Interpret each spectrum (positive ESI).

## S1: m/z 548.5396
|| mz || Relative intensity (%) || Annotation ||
|| 548.5405 || 26.9 || C36H70NO2+ precursor ||
|| 530.5300 || 4.8 ||  ||
|| 419.3524 || 14.2 ||  ||
|| 264.2682 || 15.9 || C18H34N+ ||
|| 236.2369 || 5.5 || C16H30N+ ||
|| 226.2162 || 13.0 || C14H28NO+ ||
|| 208.2055 || 100.0 || C14H26N+ ||
|| 196.2056 || 8.3 || C13H26N+ ||
|| 195.1224 || 4.2 ||  ||
|| 177.1116 || 10.2 ||  ||
|| 163.1113 || 4.3 || C11H15O+ ||
|| 149.0593 || 15.6 ||  ||
|| 133.0855 || 19.6 ||  ||
|| 107.0487 || 22.2 || C7H7O+ ||
|| 89.0594 || 30.7 ||  ||
|| 87.0438 || 8.0 || C4H7O2+ ||
|| 85.1008 || 5.3 || C6H13+ ||
|| 73.0281 || 7.8 || C3H5O2+ ||
ID: Tentatively the lipid Cer 36:1;O2 (C36H71NO3, [M+H-H2O]+). The spectrum may be mixed. Eluted at 520 s. Collision energy 35.

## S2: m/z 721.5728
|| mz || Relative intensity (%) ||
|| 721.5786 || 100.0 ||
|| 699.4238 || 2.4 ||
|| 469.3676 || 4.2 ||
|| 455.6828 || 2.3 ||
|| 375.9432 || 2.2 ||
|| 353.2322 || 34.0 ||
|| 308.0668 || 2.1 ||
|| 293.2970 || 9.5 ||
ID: Ranked ion formulas (unconfirmed): C45H78NaO5+ (55% of fragment height). Eluted at 520 s. Collision energy 35.

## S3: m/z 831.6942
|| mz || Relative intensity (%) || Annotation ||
|| 690.6404 || 8.3 ||  ||
|| 485.8642 || 3.6 ||  ||
|| 367.3739 || 3.4 ||  ||
|| 360.7850 || 3.9 ||  ||
|| 184.0729 || 100.0 || C5H15NO4P+ ||
|| 124.9995 || 6.7 || C2H6O4P+ ||
|| 103.0717 || 2.1 ||  ||
|| 91.9724 || 2.6 ||  ||
ID: C47H96N2O7P+; most likely C47H95N2O7P as [M+H]+. No structure assigned. A better scan would help confirm this. Eluted at 520 s. Collision energy 35.

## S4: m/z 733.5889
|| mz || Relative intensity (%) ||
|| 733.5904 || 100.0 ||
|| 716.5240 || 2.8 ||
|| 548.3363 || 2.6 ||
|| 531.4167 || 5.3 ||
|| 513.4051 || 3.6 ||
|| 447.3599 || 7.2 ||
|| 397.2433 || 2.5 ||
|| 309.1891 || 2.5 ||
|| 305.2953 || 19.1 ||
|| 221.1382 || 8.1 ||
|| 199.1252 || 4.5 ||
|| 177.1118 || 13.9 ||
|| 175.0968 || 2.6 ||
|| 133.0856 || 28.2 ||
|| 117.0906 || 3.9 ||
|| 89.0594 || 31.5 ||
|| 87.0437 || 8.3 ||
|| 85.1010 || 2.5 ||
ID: Small ions: 117.0906 C6H13O2+, 89.0594 C4H9O2+, 87.0437 C4H7O2+, 85.1010 C6H13+. Often a marker: 89.0594 (polyethylene glycol unit); isomers are possible. The spectrum may be mixed. Eluted at 521 s. Collision energy 35.

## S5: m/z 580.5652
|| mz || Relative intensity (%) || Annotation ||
|| 562.5554 || 32.9 || C37H72NO2+ loss of H2O ||
|| 544.5443 || 5.7 || C37H70NO+ loss of 2 H2O ||
|| 532.5452 || 2.5 ||  ||
|| 529.8224 || 2.0 ||  ||
|| 310.3101 || 11.0 || C20H40NO+ ||
|| 292.2992 || 100.0 || C20H38N+ ||
|| 280.2993 || 7.4 || C19H38N+ ||
|| 278.2834 || 3.6 ||  ||
|| 270.2778 || 2.0 ||  ||
|| 221.1376 || 3.0 ||  ||
|| 177.1116 || 8.6 ||  ||
|| 133.0855 || 15.6 ||  ||
|| 97.1007 || 2.1 ||  ||
|| 89.0593 || 28.6 ||  ||
|| 87.0437 || 3.6 ||  ||
|| 85.1008 || 2.8 ||  ||
|| 83.0852 || 2.0 ||  ||
|| 82.0649 || 2.2 ||  ||
ID: Tentatively the lipid Cer 37:1;O2 (C37H73NO3, [M+H]+). The spectrum may be mixed. Eluted at 521 s. Collision energy 35.

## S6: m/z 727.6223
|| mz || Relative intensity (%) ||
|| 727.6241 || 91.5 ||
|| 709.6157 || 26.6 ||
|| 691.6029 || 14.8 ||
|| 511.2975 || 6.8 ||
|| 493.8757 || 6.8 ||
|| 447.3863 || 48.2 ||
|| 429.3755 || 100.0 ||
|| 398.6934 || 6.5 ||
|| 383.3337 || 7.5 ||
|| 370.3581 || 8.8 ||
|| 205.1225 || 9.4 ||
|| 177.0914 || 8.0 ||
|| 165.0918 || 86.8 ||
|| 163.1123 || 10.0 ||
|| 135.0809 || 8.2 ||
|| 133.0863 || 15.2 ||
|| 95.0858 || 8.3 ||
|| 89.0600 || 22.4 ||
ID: Small ions: 95.0858 C7H11+, 89.0600 C4H9O2+. Often a marker: 89.0600 (polyethylene glycol unit); isomers are possible. The spectrum may be mixed. Eluted at 522 s. Collision energy 35.

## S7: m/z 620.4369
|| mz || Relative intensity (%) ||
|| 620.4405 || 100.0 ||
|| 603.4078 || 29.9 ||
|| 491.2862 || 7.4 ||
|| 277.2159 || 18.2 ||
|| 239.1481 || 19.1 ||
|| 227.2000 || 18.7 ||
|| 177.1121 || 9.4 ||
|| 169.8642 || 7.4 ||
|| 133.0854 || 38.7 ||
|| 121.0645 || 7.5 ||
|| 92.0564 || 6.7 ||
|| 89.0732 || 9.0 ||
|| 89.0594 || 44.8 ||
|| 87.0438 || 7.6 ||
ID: Small ions: 121.0645 C8H9O+, 89.0594 C4H9O2+, 87.0438 C4H7O2+. Often a marker: 89.0594 (polyethylene glycol unit); isomers are possible. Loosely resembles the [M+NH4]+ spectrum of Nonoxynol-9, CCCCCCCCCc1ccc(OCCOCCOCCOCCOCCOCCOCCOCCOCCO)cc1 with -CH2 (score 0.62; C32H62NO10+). Eluted at 523 s. Collision energy 35.

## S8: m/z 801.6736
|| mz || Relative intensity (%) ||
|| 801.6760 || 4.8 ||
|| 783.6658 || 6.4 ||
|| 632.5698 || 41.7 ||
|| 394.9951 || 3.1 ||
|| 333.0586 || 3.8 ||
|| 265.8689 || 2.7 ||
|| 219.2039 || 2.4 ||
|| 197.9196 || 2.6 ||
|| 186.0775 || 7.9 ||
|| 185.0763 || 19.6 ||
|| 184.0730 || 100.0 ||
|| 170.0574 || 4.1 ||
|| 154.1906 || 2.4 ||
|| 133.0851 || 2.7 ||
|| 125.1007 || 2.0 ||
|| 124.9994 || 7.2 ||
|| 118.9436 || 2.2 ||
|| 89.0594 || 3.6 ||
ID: Likely the lipid SM 41:2;O2 (C46H91N2O6P, [M+H]+). The selected precursor is its M+2 isotope peak. The spectrum may be mixed. Eluted at 523 s. Collision energy 35.

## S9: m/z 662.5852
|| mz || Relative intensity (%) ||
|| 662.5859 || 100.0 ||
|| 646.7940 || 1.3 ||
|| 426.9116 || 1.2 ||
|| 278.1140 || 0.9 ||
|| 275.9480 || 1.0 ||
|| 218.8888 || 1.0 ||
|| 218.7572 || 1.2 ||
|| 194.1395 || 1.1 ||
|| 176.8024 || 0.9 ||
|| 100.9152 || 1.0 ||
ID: Reads as inorganic or metal-containing ion. Eluted at 523 s. Collision energy 35.

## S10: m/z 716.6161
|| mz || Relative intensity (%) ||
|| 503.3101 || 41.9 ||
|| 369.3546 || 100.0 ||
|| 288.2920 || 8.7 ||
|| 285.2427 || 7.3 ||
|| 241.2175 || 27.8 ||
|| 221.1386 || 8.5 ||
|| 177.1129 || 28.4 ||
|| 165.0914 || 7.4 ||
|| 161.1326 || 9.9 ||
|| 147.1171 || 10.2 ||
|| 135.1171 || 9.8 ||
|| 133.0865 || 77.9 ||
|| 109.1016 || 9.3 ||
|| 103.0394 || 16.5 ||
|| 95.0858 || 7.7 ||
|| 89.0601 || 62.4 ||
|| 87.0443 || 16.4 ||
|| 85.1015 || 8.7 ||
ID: Small ions: 95.0858 C7H11+, 87.0443 C4H7O2+, 85.1015 C6H13+. The spectrum may be mixed. Eluted at 523 s. Collision energy 35.

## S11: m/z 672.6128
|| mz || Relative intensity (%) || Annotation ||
|| 654.6019 || 100.0 || C40H80NO5+ loss of H2O ||
|| 636.5915 || 27.9 || C40H78NO4+ loss of 2 H2O ||
|| 618.5811 || 15.0 || C40H76NO3+ loss of 3 H2O ||
|| 459.2800 || 11.0 ||  ||
|| 300.2890 || 16.8 || C18H38NO2+ ||
|| 282.2783 || 53.0 || C18H36NO+ ||
|| 265.2516 || 11.4 || C18H33O+ ||
|| 264.2678 || 29.7 || C18H34N+ ||
|| 252.2680 || 9.7 || C17H34N+ ||
|| 241.2154 || 14.2 || C15H29O2+ ||
|| 177.1117 || 10.1 ||  ||
|| 133.0854 || 23.8 ||  ||
|| 109.1006 || 5.4 || C8H13+ ||
|| 103.0385 || 5.6 || C4H7O3+ ||
|| 95.0850 || 9.7 || C7H11+ ||
|| 89.0593 || 29.6 ||  ||
|| 85.1009 || 5.0 || C6H13+ ||
|| 83.0851 || 5.0 || C6H11+ ||
ID: Tentatively the lipid Cer 40:0;O5 (C40H81NO6, [M+H]+). The spectrum may be mixed. Eluted at 523 s. Collision energy 35.

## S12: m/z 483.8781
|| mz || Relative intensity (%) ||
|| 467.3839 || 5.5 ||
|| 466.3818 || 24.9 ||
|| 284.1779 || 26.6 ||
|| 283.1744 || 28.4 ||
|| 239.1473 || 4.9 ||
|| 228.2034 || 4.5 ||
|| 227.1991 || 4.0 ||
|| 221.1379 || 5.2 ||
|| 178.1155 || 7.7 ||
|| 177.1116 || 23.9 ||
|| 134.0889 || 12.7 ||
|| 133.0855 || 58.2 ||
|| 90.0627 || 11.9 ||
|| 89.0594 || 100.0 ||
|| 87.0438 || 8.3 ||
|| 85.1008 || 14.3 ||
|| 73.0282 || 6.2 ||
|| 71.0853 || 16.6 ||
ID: Small ions: 89.0594 C4H9O2+, 87.0438 C4H7O2+, 85.1008 C6H13+, 73.0282 C3H5O2+, 71.0853 C5H11+. Often a marker: 89.0594 (polyethylene glycol unit); isomers are possible. The spectrum may be mixed. Eluted at 523 s. Collision energy 35.

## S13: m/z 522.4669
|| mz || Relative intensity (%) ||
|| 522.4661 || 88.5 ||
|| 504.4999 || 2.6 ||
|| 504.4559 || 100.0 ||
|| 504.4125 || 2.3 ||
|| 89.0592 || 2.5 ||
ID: Losses from the precursor: H2O to 504.4559. Ranked ion formulas (unconfirmed): C36H60NO+ (40% of fragment height). Top candidate: [M+H]+ of C36H59NO. Eluted at 524 s. Collision energy 35.

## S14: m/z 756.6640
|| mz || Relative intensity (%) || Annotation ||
|| 675.5867 || 25.2 || C50H75+ loss of C2H11NO2 ||
|| 161.1321 || 23.7 || C12H17+ ||
|| 159.1164 || 69.0 || C12H15+ ||
|| 157.1008 || 26.1 || C12H13+ ||
|| 149.1322 || 31.6 || C11H17+ ||
|| 147.1163 || 33.8 || C11H15+ ||
|| 145.1008 || 49.2 || C11H13+ ||
|| 137.1320 || 23.1 || C10H17+ ||
|| 135.1163 || 28.8 || C10H15+ ||
|| 133.1007 || 22.8 ||  ||
|| 133.0854 || 31.4 ||  ||
|| 123.1163 || 25.4 || C9H15+ ||
|| 121.1008 || 49.2 || C9H13+ ||
|| 119.0851 || 100.0 || C9H11+ ||
|| 109.1008 || 39.3 || C8H13+ ||
|| 107.0851 || 33.2 || C8H11+ ||
|| 95.0852 || 66.7 || C7H11+ ||
|| 89.0594 || 40.0 ||  ||
ID: Tentative composition C52H86NO2+. Eluted at 524 s. Collision energy 35.

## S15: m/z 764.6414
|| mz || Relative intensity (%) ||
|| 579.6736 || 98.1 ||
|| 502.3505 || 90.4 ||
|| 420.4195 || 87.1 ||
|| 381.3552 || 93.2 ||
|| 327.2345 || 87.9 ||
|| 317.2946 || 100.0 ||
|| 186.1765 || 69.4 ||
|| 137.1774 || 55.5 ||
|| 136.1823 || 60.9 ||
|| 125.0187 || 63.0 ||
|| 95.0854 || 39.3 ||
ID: Tentative composition C46H86NO7+. A better scan would help confirm this. Eluted at 524 s. Collision energy 35.

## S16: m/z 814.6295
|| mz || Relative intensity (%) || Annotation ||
|| 814.6317 || 20.6 || C46H89NO8P+ precursor ||
|| 742.2129 || 2.2 ||  ||
|| 356.9681 || 2.7 ||  ||
|| 353.2177 || 2.1 ||  ||
|| 327.9086 || 2.1 ||  ||
|| 236.7929 || 2.3 ||  ||
|| 221.1371 || 2.6 ||  ||
|| 196.0724 || 2.4 ||  ||
|| 184.0730 || 100.0 || C5H15NO4P+ ||
|| 177.1119 || 8.6 ||  ||
|| 133.0856 || 16.0 ||  ||
|| 124.9993 || 4.9 || C2H6O4P+ ||
|| 117.0906 || 3.2 ||  ||
|| 89.0593 || 17.0 ||  ||
|| 87.0437 || 4.5 || C4H7O2+ ||
ID: C46H89NO8P+; most likely C46H88NO8P as [M+H]+. No structure assigned. The spectrum may be mixed. Eluted at 525 s. Collision energy 35.

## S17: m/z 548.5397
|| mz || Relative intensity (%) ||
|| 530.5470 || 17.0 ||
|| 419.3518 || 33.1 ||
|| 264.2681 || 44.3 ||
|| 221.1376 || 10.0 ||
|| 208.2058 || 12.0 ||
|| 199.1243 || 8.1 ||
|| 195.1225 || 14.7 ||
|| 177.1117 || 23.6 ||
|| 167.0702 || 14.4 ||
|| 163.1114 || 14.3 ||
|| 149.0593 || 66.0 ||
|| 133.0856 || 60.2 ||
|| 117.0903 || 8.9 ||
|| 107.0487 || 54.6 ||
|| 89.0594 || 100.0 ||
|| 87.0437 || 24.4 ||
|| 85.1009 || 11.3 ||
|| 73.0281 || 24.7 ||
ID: Small ions: 167.0702 C9H11O3+, 163.1114 C11H15O+, 117.0903 C6H13O2+, 107.0487 C7H7O+, 89.0594 C4H9O2+, 87.0437 C4H7O2+, 85.1009 C6H13+, 73.0281 C3H5O2+. Often a marker: 89.0594 (polyethylene glycol unit); isomers are possible. The spectrum may be mixed. Eluted at 525 s. Collision energy 35.

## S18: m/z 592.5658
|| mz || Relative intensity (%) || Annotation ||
|| 574.5542 || 97.7 || C38H72NO2+ loss of H2O ||
|| 556.5439 || 20.1 || C38H70NO+ loss of 2 H2O ||
|| 306.3143 || 15.4 || C21H40N+ ||
|| 292.2993 || 11.4 || C20H38N+ ||
|| 290.2835 || 72.3 || C20H36N+ ||
|| 280.2626 || 11.9 || C18H34NO+ ||
|| 264.2680 || 83.8 || C18H34N+ ||
|| 262.2524 || 100.0 || C18H32N+ ||
|| 239.1483 || 13.8 ||  ||
|| 236.2370 || 12.7 || C16H30N+ ||
|| 234.2206 || 12.7 || C16H28N+ ||
|| 221.1380 || 24.2 ||  ||
|| 208.2056 || 21.8 || C14H26N+ ||
|| 177.1118 || 31.7 ||  ||
|| 133.0855 || 53.2 ||  ||
|| 89.0594 || 93.5 ||  ||
|| 87.0437 || 25.3 || C4H7O2+ ||
|| 82.0648 || 17.7 || C5H8N+ ||
ID: Tentatively the lipid Cer 38:2;O2 (C38H73NO3, [M+H]+). The spectrum may be mixed. Eluted at 525 s. Collision energy 35.

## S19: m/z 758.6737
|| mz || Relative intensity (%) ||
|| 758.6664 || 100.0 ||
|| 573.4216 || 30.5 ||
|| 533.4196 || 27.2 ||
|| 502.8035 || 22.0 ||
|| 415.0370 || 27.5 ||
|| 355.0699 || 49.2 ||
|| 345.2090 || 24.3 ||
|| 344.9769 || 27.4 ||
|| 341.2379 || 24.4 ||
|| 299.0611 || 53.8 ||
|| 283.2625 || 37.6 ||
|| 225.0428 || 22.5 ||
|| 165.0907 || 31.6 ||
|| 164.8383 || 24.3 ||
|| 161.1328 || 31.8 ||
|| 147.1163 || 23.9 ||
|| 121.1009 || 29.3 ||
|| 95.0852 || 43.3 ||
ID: Small ions: 165.0907 C10H13O2+, 147.1163 C11H15+, 121.1009 C9H13+, 95.0852 C7H11+. Eluted at 525 s. Collision energy 35.

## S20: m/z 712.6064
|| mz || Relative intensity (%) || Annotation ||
|| 523.4753 || 18.5 ||  ||
|| 467.3763 || 28.6 ||  ||
|| 439.3449 || 31.7 ||  ||
|| 355.0725 || 33.7 ||  ||
|| 299.0632 || 9.0 ||  ||
|| 285.0100 || 11.9 ||  ||
|| 284.2967 || 8.9 ||  ||
|| 177.1131 || 26.6 ||  ||
|| 166.0948 || 9.9 ||  ||
|| 165.0919 || 26.0 ||  ||
|| 133.0865 || 61.5 ||  ||
|| 109.1015 || 10.1 || C8H13+ ||
|| 97.1014 || 8.4 || C7H13+ ||
|| 95.0856 || 8.6 || C7H11+ ||
|| 90.0634 || 11.4 ||  ||
|| 89.0600 || 100.0 ||  ||
|| 87.0444 || 19.9 || C4H7O2+ ||
|| 85.1014 || 12.5 || C6H13+ ||
ID: Tentative composition C42H82NO7+. Eluted at 526 s. Collision energy 35.

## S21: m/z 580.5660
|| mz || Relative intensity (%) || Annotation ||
|| 562.5552 || 44.1 || C37H72NO2+ loss of H2O ||
|| 544.5432 || 7.2 || C37H70NO+ loss of 2 H2O ||
|| 310.3099 || 9.8 || C20H40NO+ ||
|| 306.3156 || 6.3 || C21H40N+ ||
|| 292.2993 || 100.0 || C20H38N+ ||
|| 280.2995 || 8.3 || C19H38N+ ||
|| 278.2837 || 23.3 || C19H36N+ ||
|| 264.2680 || 48.2 || C18H34N+ ||
|| 199.1247 || 6.6 ||  ||
|| 177.1115 || 15.2 ||  ||
|| 134.0888 || 7.5 ||  ||
|| 133.0856 || 50.2 ||  ||
|| 117.0906 || 7.7 || C6H13O2+ ||
|| 97.1009 || 9.0 || C7H13+ ||
|| 89.0594 || 85.1 ||  ||
|| 87.0439 || 10.9 || C4H7O2+ ||
|| 85.1009 || 7.2 || C6H13+ ||
|| 81.0697 || 6.3 || C6H9+ ||
ID: Tentatively the lipid Cer 37:1;O2 (C37H73NO3, [M+H]+). The spectrum may be mixed. Eluted at 526 s. Collision energy 35.

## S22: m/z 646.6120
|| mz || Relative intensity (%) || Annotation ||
|| 646.6165 || 36.8 || C42H80NO3+ precursor ||
|| 628.5990 || 19.5 || C42H78NO2+ loss of H2O ||
|| 408.3839 || 27.5 || C26H50NO2+ ||
|| 390.3731 || 9.1 || C26H48NO+ ||
|| 298.2737 || 9.9 || C18H36NO2+ ||
|| 280.2630 || 42.5 || C18H34NO+ ||
|| 263.2358 || 9.2 || C18H31O+ ||
|| 262.2522 || 10.1 || C18H32N+ ||
|| 221.1377 || 16.1 ||  ||
|| 177.1118 || 37.0 ||  ||
|| 134.0887 || 13.2 ||  ||
|| 133.0855 || 72.7 ||  ||
|| 117.0904 || 7.5 || C6H13O2+ ||
|| 97.1008 || 8.0 || C7H13+ ||
|| 95.0853 || 8.9 || C7H11+ ||
|| 89.0594 || 100.0 ||  ||
|| 87.0437 || 21.8 || C4H7O2+ ||
|| 85.1008 || 16.1 || C6H13+ ||
ID: Tentative composition C42H80NO3+. The spectrum may be mixed. Eluted at 526 s. Collision energy 35.

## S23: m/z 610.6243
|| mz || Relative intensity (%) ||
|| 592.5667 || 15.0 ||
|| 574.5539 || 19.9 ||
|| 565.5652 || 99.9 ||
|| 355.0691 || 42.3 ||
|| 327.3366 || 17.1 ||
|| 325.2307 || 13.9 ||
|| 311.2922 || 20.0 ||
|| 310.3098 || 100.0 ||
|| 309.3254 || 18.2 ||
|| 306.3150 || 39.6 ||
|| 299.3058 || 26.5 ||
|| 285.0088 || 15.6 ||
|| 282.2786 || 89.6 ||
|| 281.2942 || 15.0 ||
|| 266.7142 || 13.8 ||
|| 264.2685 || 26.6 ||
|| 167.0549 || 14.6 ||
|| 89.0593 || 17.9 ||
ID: Losses from the precursor: C2H7N to 565.5652. Small ions: 89.0593 C4H9O2+. Often a marker: 89.0593 (polyethylene glycol unit); isomers are possible. Eluted at 527 s. Collision energy 35.

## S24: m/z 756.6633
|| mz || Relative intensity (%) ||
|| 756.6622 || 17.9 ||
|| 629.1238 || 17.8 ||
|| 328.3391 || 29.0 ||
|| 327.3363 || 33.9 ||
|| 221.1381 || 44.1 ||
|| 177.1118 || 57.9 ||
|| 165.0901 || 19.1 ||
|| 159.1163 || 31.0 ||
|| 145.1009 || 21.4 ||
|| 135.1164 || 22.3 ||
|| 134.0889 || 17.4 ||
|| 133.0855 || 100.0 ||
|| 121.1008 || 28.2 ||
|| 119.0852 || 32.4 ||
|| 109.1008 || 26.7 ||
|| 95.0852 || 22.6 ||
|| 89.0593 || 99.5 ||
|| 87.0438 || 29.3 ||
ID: Small ions: 159.1163 C12H15+, 145.1009 C11H13+, 135.1164 C10H15+, 121.1008 C9H13+, 119.0852 C9H11+, 109.1008 C8H13+, 95.0852 C7H11+, 89.0593 C4H9O2+, 87.0438 C4H7O2+. Often a marker: 89.0593 (polyethylene glycol unit); isomers are possible. The spectrum may be mixed. Eluted at 527 s. Collision energy 35.

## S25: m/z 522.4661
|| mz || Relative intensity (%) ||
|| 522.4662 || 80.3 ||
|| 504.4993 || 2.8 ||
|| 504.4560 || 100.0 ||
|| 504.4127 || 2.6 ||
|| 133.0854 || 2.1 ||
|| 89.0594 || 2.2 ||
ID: Losses from the precursor: H2O to 504.4560. Ranked ion formulas (unconfirmed): C36H60NO+ (51% of fragment height). Top candidate: [M+H]+ of C36H59NO. Eluted at 527 s. Collision energy 35.

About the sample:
Species: Homo sapiens
MS platform: Obitrap ID-X Tribrid
This injection: decomposition stage: Skeletonised; material: tibial bone; clinical group: deceased body donor; method: reversed-phase C18, positive ESI, lipidomics; time: 219 days post-mortem
Data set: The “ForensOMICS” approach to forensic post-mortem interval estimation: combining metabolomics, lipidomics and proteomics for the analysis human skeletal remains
